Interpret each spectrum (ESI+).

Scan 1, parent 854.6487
pic 85.1017 intensité 437 C6H13+
pic 127.1483 intensité 106 C9H19+
pic 149.0233 intensité 999 C8H5O3+
pic 167.0341 intensité 55 C8H7O4+
pic 275.1642 intensité 67 C17H23O3+
pic 293.1740 intensité 65 C17H25O4+
pic 419.3154 intensité 61 C26H43O4+
ID: Likely formula C26H42O4 ([2M+NH4]+, ion C52H88NO8+). Another ion of the same compound would help confirm this. Estimated probability 0.79. Observed at 6.6 min.

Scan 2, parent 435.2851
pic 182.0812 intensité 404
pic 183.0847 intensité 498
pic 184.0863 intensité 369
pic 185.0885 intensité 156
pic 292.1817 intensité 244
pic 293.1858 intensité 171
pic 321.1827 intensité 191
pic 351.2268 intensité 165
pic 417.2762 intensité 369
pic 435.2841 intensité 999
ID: Losses from the precursor: H2O to 417.2762. Observed at 6.6 min.

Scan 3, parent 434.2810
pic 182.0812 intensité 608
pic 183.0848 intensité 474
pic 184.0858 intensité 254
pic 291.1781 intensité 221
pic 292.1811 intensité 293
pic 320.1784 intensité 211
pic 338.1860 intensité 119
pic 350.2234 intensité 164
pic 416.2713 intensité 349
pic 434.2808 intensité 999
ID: Tentative composition C25H38NO5+. The selected precursor is its M+2 isotope peak. Observed at 6.6 min.

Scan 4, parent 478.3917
pic 85.1017 intensité 218 C6H13+
pic 89.0603 intensité 118
pic 149.0233 intensité 999 C8H5O3+
pic 182.0812 intensité 513 C9H12NO3+
pic 306.6768 intensité 117
pic 306.7047 intensité 80
pic 316.1562 intensité 96
pic 346.2011 intensité 295
pic 364.1567 intensité 182
pic 394.2042 intensité 69
ID: Ion formula C29H52NO4+; adduct and structure open. This scan alone may not settle the call. Estimated probability 0.94. Observed at 6.7 min.

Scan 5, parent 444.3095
pic 83.0861 intensité 185 C6H11+
pic 98.9846 intensité 83 H4O4P+
pic 101.0965 intensité 288 C6H13O+
pic 143.0105 intensité 113 C2H8O5P+
pic 199.0730 intensité 999 C6H16O5P+
pic 299.1616 intensité 761 C12H28O6P+ (C8H19NO lost)
pic 399.2503 intensité 590 C18H40O7P+ (C2H7N lost)
ID: Likely formula C20H43O7P ([M+NH4]+, ion C20H47NO7P+). Estimated probability 0.84. Observed at 6.7 min.
Possible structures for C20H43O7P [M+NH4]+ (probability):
- CCCCCCOCCOP(=O)(OCCOCCCC)OCCOCCCC (in silico): 0.10
- none of these: 0.90

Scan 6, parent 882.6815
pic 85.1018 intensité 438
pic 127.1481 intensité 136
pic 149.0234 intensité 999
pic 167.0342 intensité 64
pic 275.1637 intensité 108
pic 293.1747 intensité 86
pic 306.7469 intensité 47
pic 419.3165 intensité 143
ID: Fragments with one fitting formula: 127.1481 C9H19+, 85.1018 C6H13+. Observed at 6.8 min.

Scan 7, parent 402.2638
pic 95.0859 intensité 121 C7H11+
pic 147.1168 intensité 109 C11H15+
pic 168.0655 intensité 119 C8H10NO3+
pic 182.0812 intensité 701 C9H12NO3+
pic 183.0891 intensité 176 C9H13NO3+•
pic 208.0968 intensité 267 C11H14NO3+ (C13H22O lost)
pic 224.1280 intensité 154 C12H18NO3+ (C12H18O lost)
pic 332.2218 intensité 354 C20H30NO3+ (C4H6O lost)
pic 384.2531 intensité 999 C24H34NO3+ (H2O lost)
pic 402.2638 intensité 200 precursor
ID: Tentatively 7-demethylpiericidin a1, CC=C(C)C(O)C(C)C=CC=CCC(C)=CCc1[nH]c(OC)c(OC)c(=O)c1C or a related isomer (C24H35NO4, [M+H]+). Estimated probability 0.50. Observed at 6.8 min.
Possible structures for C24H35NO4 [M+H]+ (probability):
- 7-demethylpiericidin a1, CC=C(C)C(O)C(C)C=CC=CCC(C)=CCc1[nH]c(OC)c(OC)c(=O)c1C: 0.13
- 9'-Demethyl-piericidin A1, CC=C(C)C(O)CC=C(C)C=CCC(C)=CCc1[nH]c(OC)c(OC)c(=O)c1C: 0.04
- none of these: 0.83

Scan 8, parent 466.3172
pic 85.1017 intensité 525 C6H13+
pic 86.1050 intensité 129
pic 111.0807 intensité 999 C7H11O+
pic 125.0962 intensité 194 C8H13O+
pic 127.1482 intensité 78 C9H19+
pic 149.0233 intensité 952 C8H5O3+
pic 150.0265 intensité 344
pic 151.0284 intensité 179
pic 306.7451 intensité 82
pic 403.2472 intensité 166 C24H35O5+ (C2H9NO lost)
ID: Likely formula C26H40O6 ([M+NH4]+, ion C26H44NO6+). Estimated probability 0.70. Observed at 6.9 min.

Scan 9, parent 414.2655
pic 85.0654 intensité 362 C5H9O+
pic 135.1171 intensité 218 C10H15+
pic 182.0812 intensité 995 C9H12NO3+
pic 206.0810 intensité 522 C11H12NO3+
pic 221.1046 intensité 559 C12H15NO3+•
pic 222.1125 intensité 612 C12H16NO3+ (C13H20O lost)
pic 271.1536 intensité 344
pic 330.2064 intensité 999 C20H28NO3+ (C5H8O lost)
pic 396.2524 intensité 582 C25H34NO3+ (H2O lost)
pic 414.2657 intensité 329 precursor
ID: Likely formula C25H35NO4 ([M+H]+, ion C25H36NO4+). Class: Prenol lipids. Estimated probability 0.84. Observed at 6.9 min.

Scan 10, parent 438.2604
pic 190.0475 intensité 44 C8H9NNaO3+
pic 205.0710 intensité 119 C9H12NNaO3+•
pic 230.0784 intensité 27 C11H13NNaO3+
pic 244.0944 intensité 39 C12H15NNaO3+ (C13H22O lost)
pic 258.1100 intensité 271 C13H17NNaO3+ (C12H20O lost)
pic 259.1176 intensité 29 C13H18NNaO3+•
pic 338.1715 intensité 27 C19H25NNaO3+ (C6H12O lost)
pic 353.1960 intensité 112 C20H28NNaO3+•
pic 354.2036 intensité 59 C20H29NNaO3+ (C5H8O lost)
pic 438.2614 intensité 999 precursor
ID: Tentatively Piericidin-A1-CD, CC=C(C)C(O)C(C)C=C(C)C=CCC(C)=CCc1[nH]c(OC)c(OC)c(=O)c1C (C25H37NO4, [M+Na]+). Estimated probability 0.51. Observed at 6.9 min.
Possible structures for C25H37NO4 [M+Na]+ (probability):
- Piericidin-A1-CD, CC=C(C)C(O)C(C)C=C(C)C=CCC(C)=CCc1[nH]c(OC)c(OC)c(=O)c1C: 0.51
- CC=C(C)C(O)C(C)C=CC(C)=CCC(C)=CCc1[nH]c(OC)c(OC)c(=O)c1C: 0.09
- CC=CC(OC)C(C)C=C(C)C=CCC(C)=CCc1[nH]c(OC)c(OC)c(=O)c1C: 0.05
- none of these: 0.35

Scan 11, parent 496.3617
pic 81.0705 intensité 224 C6H9+
pic 85.1018 intensité 292 C6H13+
pic 89.0600 intensité 45
pic 95.0862 intensité 53 C7H11+
pic 123.1171 intensité 999 C9H15+
pic 141.1273 intensité 182 C9H17O+
pic 149.0234 intensité 796 C8H5O3+
pic 167.0341 intensité 66 C8H7O4+
pic 293.1743 intensité 120 C17H25O4+
pic 438.2617 intensité 106
ID: Tentative composition C28H50NO6+. This scan alone may not settle the call. Estimated probability 0.67. Observed at 6.9 min.

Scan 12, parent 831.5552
pic 85.0653 intensité 162 C5H9O+
pic 95.0860 intensité 161 C7H11+
pic 161.1326 intensité 63 C12H17+
pic 182.0812 intensité 244 C9H12NO3+
pic 183.0889 intensité 55
pic 208.0968 intensité 96 C11H14NO3+
pic 224.1281 intensité 67 C12H18NO3+
pic 332.2219 intensité 159 C20H30NO3+
pic 398.2689 intensité 999 C25H36NO3+
pic 416.2796 intensité 319 C25H38NO4+
ID: Tentative composition C50H75N2O8+. Estimated probability 0.88. Observed at 6.9 min.

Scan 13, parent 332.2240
pic 95.0860 intensité 197 C7H11+
pic 168.0658 intensité 57 C8H10NO3+ (C12H20 lost)
pic 182.0813 intensité 374 C9H12NO3+ (C11H18 lost)
pic 183.0887 intensité 72 C9H13NO3+•
pic 191.0949 intensité 69 C11H13NO2+•
pic 208.0964 intensité 52 C11H14NO3+ (C9H16 lost)
pic 209.1040 intensité 123 C11H15NO3+•
pic 224.1279 intensité 190 C12H18NO3+ (C8H12 lost)
pic 306.7303 intensité 47
pic 332.2219 intensité 999 precursor
ID: Tentative composition C20H30NO3+. Estimated probability 0.69. Observed at 6.9 min.

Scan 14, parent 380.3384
pic 85.1017 intensité 146 C6H13+
pic 89.0602 intensité 999
pic 107.0705 intensité 70 C4H11O3+
pic 133.0860 intensité 450
pic 151.0968 intensité 68 C6H15O4+
pic 177.1121 intensité 104
pic 195.1227 intensité 420 C8H19O5+ (C12H27N lost)
pic 363.3105 intensité 520 C20H43O5+ (NH3 lost)
ID: [M+NH4]+ of C20H42O5; probably 3,6,9,12-Tetraoxatetracosan-1-ol, CCCCCCCCCCCCOCCOCCOCCOCCO or a near isomer. Estimated probability 0.73. Observed at 7.0 min.
Possible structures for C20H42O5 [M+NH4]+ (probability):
- 3,6,9,12-Tetraoxatetracosan-1-ol, CCCCCCCCCCCCOCCOCCOCCOCCO: 0.73
- 2-[2-[2-[2-(3-methylundecoxy)ethoxy]ethoxy]ethoxy]ethanol, CCCCCCCCC(C)CCOCCOCCOCCOCCO: 0.06
- none of these: 0.21

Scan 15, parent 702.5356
pic 85.1014 intensité 52 C6H13+
pic 87.0444 intensité 69 C4H7O2+
pic 89.0603 intensité 999 C4H9O2+
pic 133.0860 intensité 708 C6H13O3+
pic 177.1124 intensité 253 C8H17O4+
pic 306.7119 intensité 72
pic 306.7401 intensité 82
pic 306.7682 intensité 66
pic 503.3051 intensité 128 C22H47O12+ (C13H29N lost)
pic 702.5274 intensité 51
ID: Likely formula C35H72O12 ([M+NH4]+, ion C35H76NO12+). Class: Organooxygen compounds. Estimated probability 0.85. Observed at 7.0 min.
Possible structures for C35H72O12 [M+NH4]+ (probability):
- CCCCCCCCCCCCCOCCOCCOCCOCCOCCOCCOCCOCCOCCOCCOCCO: 0.46
- CC(C)CCCCCCCCCCOCCOCCOCCOCCOCCOCCOCCOCCOCCOCCOCCO: 0.04
- none of these: 0.50

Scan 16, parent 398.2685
pic 95.0860 intensité 281 C7H11+
pic 119.0857 intensité 112 C9H11+
pic 133.1013 intensité 52 C10H13+
pic 161.1324 intensité 127 C12H17+
pic 168.0654 intensité 91 C8H10NO3+
pic 182.0813 intensité 450 C9H12NO3+
pic 183.0893 intensité 120 C9H13NO3+•
pic 215.1796 intensité 52 C16H23+ (C9H13NO3 lost)
pic 224.1284 intensité 75 C12H18NO3+ (C13H18 lost)
pic 398.2692 intensité 999 precursor
ID: [M+H-H2O]+ of C25H37NO4; probably Piericidin-A1-CD, CC=C(C)C(O)C(C)C=C(C)C=CCC(C)=CCc1[nH]c(OC)c(OC)c(=O)c1C or a near isomer. Class: Prenol lipids. Estimated probability 0.78. Observed at 7.0 min.
Possible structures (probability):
- Piericidin-A1-CD, CC=C(C)C(O)C(C)C=C(C)C=CCC(C)=CCc1[nH]c(OC)c(OC)c(=O)c1C as [M+H-H2O]+: 0.34
- CC=C(C)C(O)C(C)C=CC(C)=CCC(C)=CCc1[nH]c(OC)c(OC)c(=O)c1C as [M+H-H2O]+: 0.08
- COc1[nH]c(CC=C(C)CC=CC(C)=CC(C)C=C(C)C(C)O)c(C)c(=O)c1OC as [M+H-H2O]+: 0.07
- COc1[nH]c(CC=C(C)CC=CC(C)=CC(C)C=CC(C)OC)c(C)c(=O)c1OC as [M+H-H2O]+: 0.06
- CC=C(C)C=C(C)C=C(C)C=CCC(C)=CCc1[nH]c(OC)c(OC)c(=O)c1C as [M+H]+ (in silico): 0.03
- none of these: 0.42

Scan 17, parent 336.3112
pic 80.9484 intensité 123
pic 85.1017 intensité 169 C6H13+
pic 89.0602 intensité 999
pic 90.9772 intensité 633
pic 95.0859 intensité 110 C7H11+
pic 133.0861 intensité 313
pic 151.0965 intensité 761 C6H15O4+ (C12H27N lost)
pic 158.9639 intensité 398
pic 226.9510 intensité 153
pic 319.2832 intensité 303 C18H39O4+ (NH3 lost)
ID: Tentatively Triethylene Glycol Monododecyl Ether, CCCCCCCCCCCCOCCOCCOCCO or a related isomer (C18H38O4, [M+NH4]+). Estimated probability 0.70. Observed at 7.0 min.
Possible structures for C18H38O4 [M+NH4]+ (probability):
- Triethylene Glycol Monododecyl Ether, CCCCCCCCCCCCOCCOCCOCCO: 0.70
- none of these: 0.30

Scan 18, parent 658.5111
pic 87.0445 intensité 52 C4H7O2+
pic 89.0602 intensité 999 C4H9O2+
pic 131.0710 intensité 41 C6H11O3+
pic 133.0861 intensité 638 C6H13O3+
pic 177.1123 intensité 225 C8H17O4+
pic 221.1386 intensité 53 C10H21O5+
pic 459.2802 intensité 181 C20H43O11+ (C13H29N lost)
ID: Likely formula C33H68O11 ([M+NH4]+, ion C33H72NO11+). Estimated probability 0.78. Observed at 7.0 min.
Possible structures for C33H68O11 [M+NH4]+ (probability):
- C13-Alcohol-10-ethoxylate, CCCCCCCCCCCCCOCCOCCOCCOCCOCCOCCOCCOCCOCCOCCO: 0.23
- CCCCCCCCCCCC(C)OCCOCCOCCOCCOCCOCCOCCOCCOCCOCCO: 0.20
- CC(C)CCCCCCCCCCOCCOCCOCCOCCOCCOCCOCCOCCOCCOCCO: 0.05
- none of these: 0.52

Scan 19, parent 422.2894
pic 80.9484 intensité 68
pic 85.0654 intensité 999 C5H9O+
pic 85.1017 intensité 293 C6H13+
pic 113.0964 intensité 329 C7H13O+
pic 149.0233 intensité 449 C8H5O3+
pic 151.0287 intensité 80
pic 195.1239 intensité 75 C8H19O5+
pic 250.1430 intensité 84 C14H20NO3+ (C10H20O2 lost)
pic 377.3245 intensité 81
pic 422.2880 intensité 90 precursor
ID: Likely formula C24H36O5 ([M+NH4]+, ion C24H40NO5+). Estimated probability 0.71. Observed at 7.0 min.

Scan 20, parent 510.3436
pic 80.9483 intensité 169
pic 85.0654 intensité 290 C5H9O+
pic 85.1018 intensité 313 C6H13+
pic 127.0756 intensité 466 C7H11O2+
pic 149.0234 intensité 999 C8H5O3+
pic 155.1066 intensité 993 C9H15O2+
pic 207.0655 intensité 421 C11H11O4+
pic 333.2055 intensité 341 C20H29O4+ (C8H19NO3 lost)
pic 442.2994 intensité 216
pic 469.3279 intensité 183
ID: Tentative composition C28H48NO7+. Estimated probability 0.75. Observed at 7.0 min.

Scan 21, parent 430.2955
pic 81.0704 intensité 125 C6H9+
pic 85.0653 intensité 143 C5H9O+
pic 95.0860 intensité 196 C7H11+
pic 99.0808 intensité 120 C6H11O+
pic 109.1015 intensité 210 C8H13+
pic 182.0812 intensité 531 C9H12NO3+
pic 196.0968 intensité 116 C10H14NO3+
pic 208.0967 intensité 193 C11H14NO3+
pic 332.2219 intensité 133 C20H30NO3+ (C6H10O lost)
pic 412.2844 intensité 999 C26H38NO3+ (H2O lost)
ID: Tentatively CC=C(C)C(O)C(C)C=C(C=CCC(C)=CCc1[nH]c(OC)c(OC)c(=O)c1C)CC or a related isomer (C26H39NO4, [M+H]+). Class: Prenol lipids. Estimated probability 0.51. Observed at 7.0 min.
Possible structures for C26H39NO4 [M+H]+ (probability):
- Piericidin A5, CCC=C(C)C(O)C(C)C=C(C)C=CCC(C)=CCc1[nH]c(OC)c(OC)c(=O)c1C: 0.14
- CC=C(C)C(O)C(C)C=C(C=CCC(C)=CCc1[nH]c(OC)c(OC)c(=O)c1C)CC: 0.06
- Piericidin B, CC=C(C)C(OC)C(C)C=C(C)C=CCC(C)=CCc1nc(OC)c(OC)c(O)c1C: 0.05
- Piericidin-A2, CC=C(C)C(O)C(C)C=C(C)C=C(C)CC(C)=CCc1nc(OC)c(OC)c(O)c1C: 0.05
- none of these: 0.70

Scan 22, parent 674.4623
pic 107.0494 intensité 136 C7H7O+ hydroxybenzyl
pic 163.1118 intensité 282 C11H15O+
pic 219.1744 intensité 129 C15H23O+ (*Cc1cc(C(C)(C)C)c(O)c(C(C)(C)C)c1)
pic 267.1227 intensité 999 C14H19O5+
pic 323.1853 intensité 901 C18H27O5+
pic 415.1754 intensité 395
pic 433.1857 intensité 237 C23H29O8+
pic 471.2382 intensité 307
pic 489.2478 intensité 197 C27H37O8+ (C12H27N lost)
pic 527.3004 intensité 378
ID: Likely CC(C)(C)c1cc(CCC(=O)OCC(CO)(CO)COC(=O)CCc2cc(C(C)(C)C)c(O)c(C(C)(C)C)c2)cc(C(C)(C)C)c1O (C39H60O8, [M+NH4]+). Estimated probability 0.77. Observed at 7.1 min.
Possible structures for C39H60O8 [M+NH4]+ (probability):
- CC(C)(C)c1cc(CCC(=O)OCC(CO)(CO)COC(=O)CCc2cc(C(C)(C)C)c(O)c(C(C)(C)C)c2)cc(C(C)(C)C)c1O: 0.77
- none of these: 0.23

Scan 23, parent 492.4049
pic 85.1017 intensité 142 C6H13+
pic 149.0234 intensité 999 C8H5O3+
pic 155.1066 intensité 60 C9H15O2+
pic 167.0340 intensité 206 C8H7O4+
pic 173.1325 intensité 201 C13H17+
pic 327.2320 intensité 56
ID: Tentative composition C30H54NO4+. This scan alone may not settle the call. Estimated probability 0.75. Observed at 7.1 min.
Possible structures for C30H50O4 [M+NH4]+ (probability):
- Diundecyl phthalate, CCCCCCCCCCCOC(=O)c1ccccc1C(=O)OCCCCCCCCCCC: 0.12
- none of these: 0.88

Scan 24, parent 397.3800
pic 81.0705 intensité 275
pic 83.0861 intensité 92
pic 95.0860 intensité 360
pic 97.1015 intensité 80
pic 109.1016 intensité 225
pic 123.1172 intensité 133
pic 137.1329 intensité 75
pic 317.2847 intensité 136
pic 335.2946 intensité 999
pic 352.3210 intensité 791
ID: Fragments with one fitting formula: 137.1329 C10H17+, 123.1172 C9H15+, 109.1016 C8H13+, 97.1015 C7H13+, 95.0860 C7H11+, 83.0861 C6H11+, 81.0705 C6H9+. Tentative formulas, best first: C24H49N2O2+, score 0.23. Observed at 7.1 min.

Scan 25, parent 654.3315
pic 83.0498 intensité 68 C5H7O+
pic 147.1168 intensité 92 C11H15+
pic 239.0466 intensité 56 C11H12O4P+
pic 337.0240 intensité 336 C11H15O8P2+
pic 393.0866 intensité 219 C15H23O8P2+
pic 469.1174 intensité 109 C21H27O8P2+ (C12H27N lost)
pic 525.1805 intensité 466 C25H35O8P2+ (C8H19N lost)
pic 581.2423 intensité 999 C29H43O8P2+ (C4H11N lost)
pic 637.3047 intensité 719 C33H51O8P2+ (NH3 lost)
ID: Tentatively CC(C)(C)c1ccc(OP2(=O)OCC3(CO2)COP(=O)(Oc2ccc(C(C)(C)C)cc2C(C)(C)C)OC3)c(C(C)(C)C)c1 (C33H50O8P2, [M+NH4]+). Class: Organic phosphoric acids and derivatives. Estimated probability 0.66. Observed at 7.1 min.
Possible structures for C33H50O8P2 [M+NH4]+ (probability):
- CC(C)(C)c1ccc(OP2(=O)OCC3(CO2)COP(=O)(Oc2ccc(C(C)(C)C)cc2C(C)(C)C)OC3)c(C(C)(C)C)c1: 0.66
- none of these: 0.34

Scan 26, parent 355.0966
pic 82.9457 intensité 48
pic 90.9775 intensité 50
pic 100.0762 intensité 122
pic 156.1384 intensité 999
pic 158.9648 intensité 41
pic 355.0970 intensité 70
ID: Fragments with one fitting formula: 100.0762 C5H10NO+. Tentative formulas, best first: C17H21Cl2N2O2+, score 0.11. Observed at 7.1 min.

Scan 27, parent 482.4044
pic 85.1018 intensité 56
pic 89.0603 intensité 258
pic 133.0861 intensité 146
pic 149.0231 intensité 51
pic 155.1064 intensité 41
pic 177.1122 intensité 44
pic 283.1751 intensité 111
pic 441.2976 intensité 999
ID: Likely formula C25H52O7 ([M+NH4]+, ion C25H56NO7+). Some main peaks are unassigned, so the spectrum may be mixed. Observed at 7.1 min.

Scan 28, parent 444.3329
pic 81.0706 intensité 128 C6H9+
pic 95.0861 intensité 331 C7H11+
pic 123.1169 intensité 173 C9H15+
pic 153.0549 intensité 264 C8H9O3+
pic 171.0653 intensité 136 C8H11O4+
pic 182.0810 intensité 499 C9H12NO3+
pic 196.0971 intensité 120 C10H14NO3+
pic 208.0965 intensité 215 C11H14NO3+
pic 222.1133 intensité 124 C12H16NO3+
pic 426.2999 intensité 999 C24H42O6+•
ID: Tentative composition C24H46NO6+. Estimated probability 0.51. Observed at 7.2 min.

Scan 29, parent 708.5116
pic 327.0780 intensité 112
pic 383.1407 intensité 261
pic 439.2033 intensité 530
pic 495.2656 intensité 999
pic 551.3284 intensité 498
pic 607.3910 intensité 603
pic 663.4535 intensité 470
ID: Losses from the precursor: C2H7N to 663.4535. Tentative formulas, best first: C44H71NO4P+, score 0.15. Observed at 7.2 min.

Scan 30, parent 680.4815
pic 327.0769 intensité 88 C18H16O4P+
pic 383.1408 intensité 297 C22H24O4P+
pic 439.2032 intensité 594 C26H32O4P+
pic 495.2657 intensité 999 C30H40O4P+ (C12H27N lost)
pic 551.3259 intensité 482
pic 607.3921 intensité 511 C38H56O4P+ (C4H11N lost)
pic 663.4517 intensité 333 C42H64O4P+ (NH3 lost)
ID: Likely Tris(2,4-di-tert-butylphenyl)phosphate, CC(C)(C)c1ccc(OP(=O)(Oc2ccc(C(C)(C)C)cc2C(C)(C)C)Oc2ccc(C(C)(C)C)cc2C(C)(C)C)c(C(C)(C)C)c1 (C42H63O4P, [M+NH4]+). Estimated probability 0.75. Observed at 7.2 min.
Possible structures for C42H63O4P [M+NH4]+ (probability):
- Tris(2,4-di-tert-butylphenyl)phosphate, CC(C)(C)c1ccc(OP(=O)(Oc2ccc(C(C)(C)C)cc2C(C)(C)C)Oc2ccc(C(C)(C)C)cc2C(C)(C)C)c(C(C)(C)C)c1: 0.75
- none of these: 0.25

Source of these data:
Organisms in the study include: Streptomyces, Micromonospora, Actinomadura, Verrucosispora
Instrument: Q Exactive
Study design: Marine actinomycete strains isolated from sediments were cultured under identical conditions and their ethyl acetate crude extracts profiled by untargeted LC-MS/MS. The study compares metabolite profiles across strains and genera to assess the influence of taxonomy.
Material: bacterial culture crude extract
Method: Q Exactive, C18, positive mode
Extract: ethyl acetate
Medium: medium A1
Time: 7 days
Strain: PTE-057
Dataset: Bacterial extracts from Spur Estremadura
Keywords: Spur Estremadura, Bacteria, Marine bacteria
